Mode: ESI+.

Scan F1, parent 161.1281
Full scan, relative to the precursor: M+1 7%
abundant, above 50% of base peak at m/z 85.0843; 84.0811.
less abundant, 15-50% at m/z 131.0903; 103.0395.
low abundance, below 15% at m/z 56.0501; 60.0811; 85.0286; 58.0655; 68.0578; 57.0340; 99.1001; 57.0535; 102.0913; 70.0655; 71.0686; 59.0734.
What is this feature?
Ion formula C7H17N2O2+; adduct and structure open. Some main peaks are unassigned, so the spectrum may be mixed. It comes off at 984 s. Energy setting: 53.

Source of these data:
Source: Rattus norvegicus
Mass spectrometer: Thermo Q Exactive Orbitrap
Preparation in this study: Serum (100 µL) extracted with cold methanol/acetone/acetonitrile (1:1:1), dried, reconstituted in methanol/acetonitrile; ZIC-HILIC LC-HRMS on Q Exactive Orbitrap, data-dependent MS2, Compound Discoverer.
This injection: treatment: vehicle (saline); material: serum; time: 3 weeks treatment; health: chronic social isolation (depression model); group: Chronic social isolation
Data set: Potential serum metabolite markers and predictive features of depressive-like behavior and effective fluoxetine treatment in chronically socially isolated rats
